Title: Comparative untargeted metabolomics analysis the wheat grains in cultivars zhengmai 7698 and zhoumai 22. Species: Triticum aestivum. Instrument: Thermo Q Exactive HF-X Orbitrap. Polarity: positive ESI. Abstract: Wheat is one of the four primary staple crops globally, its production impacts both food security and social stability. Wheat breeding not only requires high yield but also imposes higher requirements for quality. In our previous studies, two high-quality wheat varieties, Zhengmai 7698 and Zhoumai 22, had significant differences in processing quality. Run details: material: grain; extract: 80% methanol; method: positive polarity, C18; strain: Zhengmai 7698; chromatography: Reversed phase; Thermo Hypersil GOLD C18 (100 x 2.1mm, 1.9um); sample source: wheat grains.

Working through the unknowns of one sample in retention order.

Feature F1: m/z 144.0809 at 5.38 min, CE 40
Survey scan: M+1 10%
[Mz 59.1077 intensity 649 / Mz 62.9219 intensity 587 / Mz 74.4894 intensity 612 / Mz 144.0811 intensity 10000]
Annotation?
The ion is C10H10N+. Possibly formed in the source.

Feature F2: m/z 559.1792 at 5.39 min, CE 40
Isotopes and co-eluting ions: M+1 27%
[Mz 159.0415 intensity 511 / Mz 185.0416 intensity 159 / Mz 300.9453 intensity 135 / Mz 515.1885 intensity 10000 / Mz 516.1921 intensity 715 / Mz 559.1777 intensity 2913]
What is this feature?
Likely formula C26H32O12 ([M+Na]+, ion C26H32NaO12+).
Assigned peaks: 559.1777 precursor | 515.1885 C25H32NaO10+ | 159.0415 C8H8NaO2+

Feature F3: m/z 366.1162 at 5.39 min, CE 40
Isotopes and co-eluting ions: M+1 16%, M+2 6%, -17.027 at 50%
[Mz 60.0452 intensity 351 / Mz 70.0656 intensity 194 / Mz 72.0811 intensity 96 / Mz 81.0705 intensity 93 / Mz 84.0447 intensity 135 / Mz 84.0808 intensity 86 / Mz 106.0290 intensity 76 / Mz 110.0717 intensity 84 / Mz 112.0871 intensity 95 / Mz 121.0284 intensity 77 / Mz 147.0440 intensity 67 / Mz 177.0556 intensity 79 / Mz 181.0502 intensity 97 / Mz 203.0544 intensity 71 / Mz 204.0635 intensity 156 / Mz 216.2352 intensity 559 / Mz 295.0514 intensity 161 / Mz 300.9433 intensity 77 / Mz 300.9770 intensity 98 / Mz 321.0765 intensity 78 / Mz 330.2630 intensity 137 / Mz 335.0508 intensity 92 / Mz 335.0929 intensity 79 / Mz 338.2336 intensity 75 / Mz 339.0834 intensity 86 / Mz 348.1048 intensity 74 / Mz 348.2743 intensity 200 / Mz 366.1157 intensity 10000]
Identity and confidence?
Losses from the precursor: C6H10O5 to 204.0635. Fragments with one fitting formula: 112.0871 C5H10N3+, 84.0808 C5H10N+, 84.0447 C4H6NO+, 81.0705 C6H9+, 72.0811 C4H10N+, 70.0656 C4H8N+, 60.0452 C2H6NO+. Commonly read as 84.0808 (lysine or pipecolate immonium), 84.0447 (glutamate or glutamine fragment), 70.0656 (proline immonium), though other structures fit.

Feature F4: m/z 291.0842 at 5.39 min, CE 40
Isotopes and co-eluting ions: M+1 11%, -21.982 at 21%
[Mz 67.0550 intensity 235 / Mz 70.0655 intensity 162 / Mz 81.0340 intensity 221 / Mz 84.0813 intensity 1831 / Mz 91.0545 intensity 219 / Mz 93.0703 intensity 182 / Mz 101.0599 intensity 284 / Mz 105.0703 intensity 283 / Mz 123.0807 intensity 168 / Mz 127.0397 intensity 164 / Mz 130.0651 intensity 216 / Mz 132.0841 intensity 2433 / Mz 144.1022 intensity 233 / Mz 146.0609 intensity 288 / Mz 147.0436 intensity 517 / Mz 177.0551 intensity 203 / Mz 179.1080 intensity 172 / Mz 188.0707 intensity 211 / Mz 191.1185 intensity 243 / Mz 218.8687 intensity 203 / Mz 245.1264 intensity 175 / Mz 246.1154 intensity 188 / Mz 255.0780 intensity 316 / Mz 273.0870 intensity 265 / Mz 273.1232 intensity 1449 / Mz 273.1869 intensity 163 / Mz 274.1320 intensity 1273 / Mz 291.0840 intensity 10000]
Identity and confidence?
Fragments with one fitting formula: 144.1022 C7H14NO2+, 130.0651 C9H8N+, 127.0397 C6H7O3+, 123.0807 C8H11O+, 105.0703 C8H9+, 101.0599 C5H9O2+, 93.0703 C7H9+, 91.0545 C7H7+, 84.0813 C5H10N+, 81.0340 C5H5O+, 70.0655 C4H8N+, 67.0550 C5H7+. Commonly read as 84.0813 (lysine or pipecolate immonium), though other structures fit.

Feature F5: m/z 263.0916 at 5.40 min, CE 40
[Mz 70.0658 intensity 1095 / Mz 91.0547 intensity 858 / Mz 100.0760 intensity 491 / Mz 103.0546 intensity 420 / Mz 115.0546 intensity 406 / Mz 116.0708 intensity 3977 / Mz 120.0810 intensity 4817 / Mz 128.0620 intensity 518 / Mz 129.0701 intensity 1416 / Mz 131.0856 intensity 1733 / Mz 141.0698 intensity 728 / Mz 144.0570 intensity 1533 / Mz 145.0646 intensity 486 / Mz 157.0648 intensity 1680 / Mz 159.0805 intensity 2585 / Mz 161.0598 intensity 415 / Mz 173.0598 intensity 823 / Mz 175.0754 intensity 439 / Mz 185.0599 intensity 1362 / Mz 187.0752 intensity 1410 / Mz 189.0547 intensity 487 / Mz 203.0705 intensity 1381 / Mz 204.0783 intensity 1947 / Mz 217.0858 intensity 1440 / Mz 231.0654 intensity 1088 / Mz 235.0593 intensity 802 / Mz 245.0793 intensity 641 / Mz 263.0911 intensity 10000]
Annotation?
Fragments with one fitting formula: 141.0698 C11H9+, 131.0856 C10H11+, 129.0701 C10H9+, 120.0810 C8H10N+, 116.0708 C5H10NO2+, 115.0546 C9H7+, 103.0546 C8H7+, 100.0760 C5H10NO+, 91.0547 C7H7+, 70.0658 C4H8N+. Commonly read as 120.0810 (phenylalanine immonium), 91.0547 (benzyl or tropylium), 70.0658 (proline immonium), though other structures fit. The spectrum may be mixed.

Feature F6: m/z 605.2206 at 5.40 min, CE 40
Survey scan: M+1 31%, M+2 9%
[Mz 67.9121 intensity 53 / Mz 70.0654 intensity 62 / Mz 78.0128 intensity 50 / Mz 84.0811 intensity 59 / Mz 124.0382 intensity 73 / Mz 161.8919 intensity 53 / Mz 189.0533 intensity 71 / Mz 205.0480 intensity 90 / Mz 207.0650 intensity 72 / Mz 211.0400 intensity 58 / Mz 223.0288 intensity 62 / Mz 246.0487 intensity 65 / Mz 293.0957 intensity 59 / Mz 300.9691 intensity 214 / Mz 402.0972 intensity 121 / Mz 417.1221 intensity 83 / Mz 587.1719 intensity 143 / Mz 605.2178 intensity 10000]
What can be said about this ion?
Fragments with one fitting formula: 84.0811 C5H10N+, 70.0654 C4H8N+. Commonly read as 84.0811 (lysine or pipecolate immonium), 70.0654 (proline immonium), though other structures fit.

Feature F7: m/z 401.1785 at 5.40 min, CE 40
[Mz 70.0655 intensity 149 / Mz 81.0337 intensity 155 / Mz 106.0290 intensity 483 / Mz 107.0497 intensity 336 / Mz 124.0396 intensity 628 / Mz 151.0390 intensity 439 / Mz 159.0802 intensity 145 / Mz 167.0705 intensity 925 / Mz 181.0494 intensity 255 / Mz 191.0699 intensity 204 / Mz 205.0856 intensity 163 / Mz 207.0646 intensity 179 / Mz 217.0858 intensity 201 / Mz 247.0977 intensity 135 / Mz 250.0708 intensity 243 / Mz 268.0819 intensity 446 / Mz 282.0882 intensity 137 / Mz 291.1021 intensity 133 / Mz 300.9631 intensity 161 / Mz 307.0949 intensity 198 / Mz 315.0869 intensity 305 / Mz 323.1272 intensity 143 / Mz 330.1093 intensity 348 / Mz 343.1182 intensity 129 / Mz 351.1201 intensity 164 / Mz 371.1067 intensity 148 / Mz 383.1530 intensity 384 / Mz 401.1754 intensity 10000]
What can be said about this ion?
Fragments with one fitting formula: 124.0396 C6H6NO2+, 107.0497 C7H7O+, 81.0337 C5H5O+, 70.0655 C4H8N+. Commonly read as 70.0655 (proline immonium), though other structures fit. The spectrum may be mixed.

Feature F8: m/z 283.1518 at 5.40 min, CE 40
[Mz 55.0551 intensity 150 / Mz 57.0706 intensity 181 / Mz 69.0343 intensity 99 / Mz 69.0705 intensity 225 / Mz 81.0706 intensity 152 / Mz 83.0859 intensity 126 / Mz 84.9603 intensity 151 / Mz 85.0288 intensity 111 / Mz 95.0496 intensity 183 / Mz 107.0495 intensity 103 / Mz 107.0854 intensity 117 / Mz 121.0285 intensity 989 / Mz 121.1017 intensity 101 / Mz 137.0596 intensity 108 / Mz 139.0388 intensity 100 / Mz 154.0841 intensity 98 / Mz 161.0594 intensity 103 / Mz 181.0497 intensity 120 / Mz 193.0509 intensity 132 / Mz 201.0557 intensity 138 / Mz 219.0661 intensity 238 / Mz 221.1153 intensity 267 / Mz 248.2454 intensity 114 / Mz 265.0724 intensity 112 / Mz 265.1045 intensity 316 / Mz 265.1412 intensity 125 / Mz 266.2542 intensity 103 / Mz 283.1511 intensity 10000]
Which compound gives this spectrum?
Fragments with one fitting formula: 121.1017 C9H13+, 107.0854 C8H11+, 85.0288 C4H5O2+, 83.0859 C6H11+, 81.0706 C6H9+, 69.0705 C5H9+, 69.0343 C4H5O+, 57.0706 C4H9+, 55.0551 C4H7+. The spectrum may be mixed.
